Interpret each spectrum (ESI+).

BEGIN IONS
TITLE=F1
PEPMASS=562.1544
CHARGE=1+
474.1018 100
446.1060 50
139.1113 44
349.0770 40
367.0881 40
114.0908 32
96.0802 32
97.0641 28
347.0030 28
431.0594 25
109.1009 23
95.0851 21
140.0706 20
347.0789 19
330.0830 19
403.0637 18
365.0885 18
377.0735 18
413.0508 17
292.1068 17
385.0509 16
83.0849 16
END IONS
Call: Small ions: 139.1113 C9H15O+, 114.0908 C6H12NO+, 109.1009 C8H13+, 97.0641 C6H9O+, 96.0802 C6H10N+, 95.0851 C7H11+, 83.0849 C6H11+. Observed at 500 s.

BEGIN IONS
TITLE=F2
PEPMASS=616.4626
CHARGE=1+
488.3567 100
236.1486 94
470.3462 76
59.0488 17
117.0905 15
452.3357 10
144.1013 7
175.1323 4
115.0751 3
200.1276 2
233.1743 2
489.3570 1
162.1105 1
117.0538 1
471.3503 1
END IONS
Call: Composition C30H66NO11+; not identified further. A better scan would help confirm this. Observed at 504 s.

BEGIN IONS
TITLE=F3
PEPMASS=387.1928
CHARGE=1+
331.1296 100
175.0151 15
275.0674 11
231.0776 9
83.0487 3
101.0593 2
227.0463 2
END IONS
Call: Tentative composition C21H32KO4+. This ion alone may not settle the call. Estimated probability 0.82. Observed at 507 s.
Peak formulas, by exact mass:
  175.0151 = C8H8KO2+
  231.0776 = C12H16KO2+ (loss of C9H16O2)
  275.0674 = C13H16KO4+ (loss of C8H16)
  331.1296 = C17H24KO4+ (loss of C4H8)

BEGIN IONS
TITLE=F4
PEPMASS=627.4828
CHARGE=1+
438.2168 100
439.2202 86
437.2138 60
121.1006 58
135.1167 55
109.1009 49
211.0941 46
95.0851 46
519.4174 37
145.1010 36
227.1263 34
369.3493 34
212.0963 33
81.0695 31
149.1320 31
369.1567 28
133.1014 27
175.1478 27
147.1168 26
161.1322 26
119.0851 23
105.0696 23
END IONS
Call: C36H67O8+; most likely C36H66O8 as [M+H]+. No structure assigned. A better scan would help confirm this. Estimated probability 0.78. Observed at 508 s.
Peak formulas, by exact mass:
  81.0695 = C6H9+
  95.0851 = C7H11+
  105.0696 = C8H9+
  109.1009 = C8H13+
  119.0851 = C9H11+
  121.1006 = C9H13+
  133.1014 = C10H13+
  135.1167 = C10H15+
  145.1010 = C11H13+
  147.1168 = C11H15+
  149.1320 = C11H17+
  161.1322 = C12H17+
  175.1478 = C13H19+
  227.1263 = C12H19O4+

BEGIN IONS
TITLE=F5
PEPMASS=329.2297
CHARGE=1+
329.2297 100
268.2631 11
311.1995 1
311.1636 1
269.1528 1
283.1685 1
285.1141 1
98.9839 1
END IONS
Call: Composition C16H34NaO5+; not identified further. This ion alone may not settle the call. Observed at 511 s.

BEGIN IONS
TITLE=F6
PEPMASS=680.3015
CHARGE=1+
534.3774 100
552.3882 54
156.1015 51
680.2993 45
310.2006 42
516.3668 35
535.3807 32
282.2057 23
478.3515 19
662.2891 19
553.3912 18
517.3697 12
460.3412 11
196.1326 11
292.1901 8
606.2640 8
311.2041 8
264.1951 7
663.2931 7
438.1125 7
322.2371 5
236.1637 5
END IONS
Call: Mass differences fit H2O to 662.2891. Small ions: 156.1015 C8H14NO2+. Observed at 513 s.

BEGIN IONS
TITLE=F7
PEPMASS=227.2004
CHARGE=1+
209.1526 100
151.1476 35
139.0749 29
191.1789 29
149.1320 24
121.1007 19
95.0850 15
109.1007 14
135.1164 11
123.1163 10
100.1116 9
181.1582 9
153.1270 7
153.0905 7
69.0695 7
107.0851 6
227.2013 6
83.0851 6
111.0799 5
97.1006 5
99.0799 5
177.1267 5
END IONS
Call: C14H27O2+; most likely C14H26O2 as [M+H]+. No structure assigned. Observed at 517 s.

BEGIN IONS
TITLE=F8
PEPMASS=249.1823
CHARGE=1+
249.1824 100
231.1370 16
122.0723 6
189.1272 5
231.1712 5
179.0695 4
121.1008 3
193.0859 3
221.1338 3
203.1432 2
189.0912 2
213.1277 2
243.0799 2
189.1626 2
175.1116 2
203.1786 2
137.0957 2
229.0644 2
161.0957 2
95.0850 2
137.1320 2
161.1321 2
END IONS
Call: Composition C14H26NaO2+; not identified further. This ion alone may not settle the call. Observed at 518 s.

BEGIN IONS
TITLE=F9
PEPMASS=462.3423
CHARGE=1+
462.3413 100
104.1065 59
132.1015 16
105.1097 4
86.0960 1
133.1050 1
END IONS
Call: [M+H]+ of C24H47NO7; a weak lead is LDGCC 14:0, CCCCCCCCCCCCCC(=O)OCC(O)COC(OCC[N+](C)(C)C)C(=O)[O-] or something close to it. Estimated probability 0.63. Observed at 519 s.
Chance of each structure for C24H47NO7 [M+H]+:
  63% LDGCC 14:0, CCCCCCCCCCCCCC(=O)OCC(O)COC(OCC[N+](C)(C)C)C(=O)[O-]
  37% none of these
Peak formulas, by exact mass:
  104.1065 = C5H14NO+
  132.1015 = C6H14NO2+
  462.3413 = C24H48NO7+ precursor

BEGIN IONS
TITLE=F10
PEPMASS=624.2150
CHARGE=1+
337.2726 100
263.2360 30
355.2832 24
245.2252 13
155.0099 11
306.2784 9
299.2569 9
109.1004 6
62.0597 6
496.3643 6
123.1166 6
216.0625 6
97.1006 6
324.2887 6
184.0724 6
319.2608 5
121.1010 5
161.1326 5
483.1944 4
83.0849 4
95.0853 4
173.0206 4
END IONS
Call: Small ions: 123.1166 C9H15+, 121.1010 C9H13+, 109.1004 C8H13+, 97.1006 C7H13+, 62.0597 C2H8NO+. Observed at 521 s.

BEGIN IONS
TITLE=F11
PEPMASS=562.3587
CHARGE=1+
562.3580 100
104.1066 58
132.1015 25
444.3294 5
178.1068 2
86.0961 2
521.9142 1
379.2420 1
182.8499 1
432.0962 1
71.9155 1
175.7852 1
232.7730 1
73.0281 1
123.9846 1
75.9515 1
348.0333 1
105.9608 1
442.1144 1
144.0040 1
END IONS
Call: Small ions: 132.1015 C6H14NO2+, 104.1066 C5H14NO+. Candidate ion formulas, none certain: C28H52NO10+ (score 0.35, explains 60%). Observed at 527 s.

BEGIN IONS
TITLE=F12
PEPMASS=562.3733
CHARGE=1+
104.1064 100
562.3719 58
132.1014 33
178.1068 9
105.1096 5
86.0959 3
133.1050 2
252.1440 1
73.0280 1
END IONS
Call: [M+H]+ of C32H51NO7; a weak lead is LDGCC 22:6, CCC=CCC=CCC=CCC=CCC=CCC=CCCC(=O)OCC(O)COC(OCC[N+](C)(C)C)C(=O)[O-] or something close to it. Estimated probability 0.66. Observed at 531 s.
Chance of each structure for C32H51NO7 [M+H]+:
  66% LDGCC 22:6, CCC=CCC=CCC=CCC=CCC=CCC=CCCC(=O)OCC(O)COC(OCC[N+](C)(C)C)C(=O)[O-]
  3% CCC=CCC=CCC=CCC=CCC=CCC=CCCC(=O)OC(CO)COC(OCC[N+](C)(C)C)C(=O)[O-] (in silico)
  31% none of these
Peak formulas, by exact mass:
  104.1064 = C5H14NO+
  132.1014 = C6H14NO2+
  178.1068 = C7H16NO4+
  562.3719 = C32H52NO7+ precursor

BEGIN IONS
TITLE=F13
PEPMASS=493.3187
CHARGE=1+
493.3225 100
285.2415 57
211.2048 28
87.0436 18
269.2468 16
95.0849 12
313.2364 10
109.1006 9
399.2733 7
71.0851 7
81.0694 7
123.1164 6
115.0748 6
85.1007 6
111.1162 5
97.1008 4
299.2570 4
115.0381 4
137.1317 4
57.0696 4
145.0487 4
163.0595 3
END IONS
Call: Candidate ion formulas, none certain: C25H49O7S+ (score 0.83, explains 100%). If right, neutral C25H48O7S, [M+H]+. Under C25H49O7S+: fragments: 399.2733 C22H39O6+, 313.2364 C18H33O4+, 299.2570 C18H35O3+, 285.2415 C17H33O3+, 269.2468 C17H33O2+, 211.2048 C14H27O+, 163.0595 C6H11O5+, 145.0487 C6H9O4+, 137.1317 C10H17+, 123.1164 C9H15+, 115.0748 C6H11O2+, 115.0381 C5H7O3+, 111.1162 C8H15+, 109.1006 C8H13+, 97.1008 C7H13+, 95.0849 C7H11+, 87.0436 C4H7O2+, 85.1007 C6H13+, 81.0694 C6H9+, 71.0851 C5H11+, 57.0696 C4H9+. Observed at 538 s.

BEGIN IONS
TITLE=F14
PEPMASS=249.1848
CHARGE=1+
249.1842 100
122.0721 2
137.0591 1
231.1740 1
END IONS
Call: C16H25O2+; most likely C16H24O2 as [M+H]+. No structure assigned. Estimated probability 0.83. Observed at 549 s.
Chance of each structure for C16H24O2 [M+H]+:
  14% Octyl phenylacetate, CCCCCCCCOC(=O)Cc1ccccc1
  3% 1-(4-methoxy-2,5-dimethylphenyl)cycloheptan-1-ol, COc1cc(C)c(C2(O)CCCCCC2)cc1C
  83% none of these
Peak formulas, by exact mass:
  122.0721 = C8H10O+•
  137.0591 = C8H9O2+ (loss of C8H16)
  231.1740 = C16H23O+ (loss of H2O)
  249.1842 = C16H25O2+ precursor

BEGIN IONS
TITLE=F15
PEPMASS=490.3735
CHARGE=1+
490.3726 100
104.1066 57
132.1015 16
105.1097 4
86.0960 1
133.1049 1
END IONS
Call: Likely LDGCC 16:0, CCCCCCCCCCCCCCCC(=O)OCC(O)COC(OCC[N+](C)(C)C)C(=O)[O-] or a close isomer (C26H51NO7, [M+H]+). Estimated probability 0.84. Observed at 551 s.
Chance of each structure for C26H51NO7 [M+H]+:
  84% LDGCC 16:0, CCCCCCCCCCCCCCCC(=O)OCC(O)COC(OCC[N+](C)(C)C)C(=O)[O-]
  16% none of these
Peak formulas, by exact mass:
  104.1066 = C5H14NO+
  132.1015 = C6H14NO2+
  490.3726 = C26H52NO7+ precursor

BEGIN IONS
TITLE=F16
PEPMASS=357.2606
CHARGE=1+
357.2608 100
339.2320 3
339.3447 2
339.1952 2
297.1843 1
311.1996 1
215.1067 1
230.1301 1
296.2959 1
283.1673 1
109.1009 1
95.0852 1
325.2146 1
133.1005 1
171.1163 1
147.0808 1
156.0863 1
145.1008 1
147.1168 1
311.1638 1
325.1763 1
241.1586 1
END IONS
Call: Tentative composition C18H38NaO5+. This ion alone may not settle the call. Observed at 569 s.

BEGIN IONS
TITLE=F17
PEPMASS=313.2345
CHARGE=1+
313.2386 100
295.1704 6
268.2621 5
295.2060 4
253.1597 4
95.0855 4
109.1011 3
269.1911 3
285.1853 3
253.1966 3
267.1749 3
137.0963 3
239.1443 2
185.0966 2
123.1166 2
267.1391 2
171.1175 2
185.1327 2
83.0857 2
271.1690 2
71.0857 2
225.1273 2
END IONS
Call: Small ions: 109.1011 C8H13+, 95.0855 C7H11+, 83.0857 C6H11+, 71.0857 C5H11+. Observed at 569 s.

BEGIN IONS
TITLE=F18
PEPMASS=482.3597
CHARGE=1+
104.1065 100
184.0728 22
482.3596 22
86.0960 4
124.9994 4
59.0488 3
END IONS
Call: Probably LPC O-16:0, C24H52NO6P, as [M+H]+. Estimated probability 0.84. Observed at 571 s.
Peak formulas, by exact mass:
  86.0960 = C5H12N+
  104.1065 = C5H14NO+
  124.9994 = C2H6O4P+
  184.0728 = C5H15NO4P+
  482.3596 = C24H53NO6P+ precursor

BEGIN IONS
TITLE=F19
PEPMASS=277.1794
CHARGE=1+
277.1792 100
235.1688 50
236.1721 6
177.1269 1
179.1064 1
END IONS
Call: C17H25O3+; most likely C17H24O3 as [M+H]+. No structure assigned. Estimated probability 0.73. Observed at 572 s.
Chance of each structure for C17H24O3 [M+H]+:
  9% (3,6-ditert-butyl-2-formylphenyl) acetate, CC(=O)Oc1c(C(C)(C)C)ccc(C(C)(C)C)c1C=O
  4% (2,6-ditert-butyl-4-formylphenyl) acetate, CC(=O)Oc1c(C(C)(C)C)cc(C=O)cc1C(C)(C)C
  3% CC(=O)OC=C1C=C(C(C)(C)C)C(=O)C(C(C)(C)C)=C1
  84% none of these
Peak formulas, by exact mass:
  235.1688 = C15H23O2+ (loss of C2H2O)
  277.1792 = C17H25O3+ precursor

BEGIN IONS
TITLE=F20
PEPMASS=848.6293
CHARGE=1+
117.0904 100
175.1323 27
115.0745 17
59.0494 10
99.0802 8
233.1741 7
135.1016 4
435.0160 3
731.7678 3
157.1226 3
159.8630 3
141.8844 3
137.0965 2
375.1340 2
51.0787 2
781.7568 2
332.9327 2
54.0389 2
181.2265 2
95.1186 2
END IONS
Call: [M+NH4]+ of C42H86O15, probably CC(O)COC(C)COC(C)COC(C)COC(C)COC(C)COC(C)COC(C)COC(C)COC(C)COC(C)COC(C)COC(C)COC(C)CO. Class: Organooxygen compounds. Estimated probability 0.76. Observed at 575 s.
Chance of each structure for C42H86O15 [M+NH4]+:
  76% CC(O)COC(C)COC(C)COC(C)COC(C)COC(C)COC(C)COC(C)COC(C)COC(C)COC(C)COC(C)COC(C)COC(C)CO
  24% none of these
Peak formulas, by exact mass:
  59.0494 = C3H7O+
  99.0802 = C6H11O+
  115.0745 = C6H11O2+
  117.0904 = C6H13O2+
  175.1323 = C9H19O3+
  233.1741 = C12H25O4+

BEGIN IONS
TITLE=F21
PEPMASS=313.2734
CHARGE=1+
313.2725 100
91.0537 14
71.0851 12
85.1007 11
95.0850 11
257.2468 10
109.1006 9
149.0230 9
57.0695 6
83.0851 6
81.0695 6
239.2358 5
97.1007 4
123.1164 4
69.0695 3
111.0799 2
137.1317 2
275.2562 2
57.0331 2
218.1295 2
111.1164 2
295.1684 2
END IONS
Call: Probably MG 16:0, C19H38O4, as [M+H-H2O]+. Estimated probability 0.75. Observed at 579 s.
Peak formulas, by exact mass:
  57.0331 = C3H5O+
  57.0695 = C4H9+
  69.0695 = C5H9+
  71.0851 = C5H11+
  81.0695 = C6H9+
  83.0851 = C6H11+
  85.1007 = C6H13+
  91.0537 = C7H7+
  95.0850 = C7H11+
  97.1007 = C7H13+
  109.1006 = C8H13+
  111.0799 = C7H11O+
  111.1164 = C8H15+
  123.1164 = C9H15+ (loss of C10H22O3)
  137.1317 = C10H17+ (loss of C9H20O3)
  239.2358 = C16H31O+ (loss of C3H6O2)
  257.2468 = C16H33O2+ (loss of C3H4O)
  275.2562 = C16H35O3+ (loss of C3H2)
  313.2725 = C19H37O3+ precursor

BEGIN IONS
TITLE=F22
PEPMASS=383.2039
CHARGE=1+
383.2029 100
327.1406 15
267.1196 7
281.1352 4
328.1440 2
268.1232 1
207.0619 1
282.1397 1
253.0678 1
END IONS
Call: [M+Na]+ of C18H32O7, probably Tributyl citrate, CCCCOC(=O)CC(O)(CC(=O)OCCCC)C(=O)OCCCC. Class: Carboxylic acids and derivatives. Estimated probability 0.86. Observed at 582 s.
Chance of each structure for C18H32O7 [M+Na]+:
  86% Tributyl citrate, CCCCOC(=O)CC(O)(CC(=O)OCCCC)C(=O)OCCCC
  6% tris(2-methylpropyl) 2-hydroxypropane-1,2,3-tricarboxylate, CC(C)COC(=O)CC(O)(CC(=O)OCC(C)C)C(=O)OCC(C)C
  8% none of these
Peak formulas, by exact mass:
  207.0619 = C9H12NaO4+ (loss of C9H20O3)
  267.1196 = C12H20NaO5+ (loss of C6H12O2)
  281.1352 = C13H22NaO5+ (loss of C5H10O2)
  327.1406 = C14H24NaO7+ (loss of C4H8)
  383.2029 = C18H32NaO7+ precursor

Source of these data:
Source given for the study: environmental samples
Acquired on: LTQ Orbitrap Elite
Latitude and longitude as deposited: 32.87 N, 117.26 W
Material: seawater or river water
Setting: pier ocean water
Method: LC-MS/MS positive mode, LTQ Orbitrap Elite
Extract: PPL solid-phase extraction
Project: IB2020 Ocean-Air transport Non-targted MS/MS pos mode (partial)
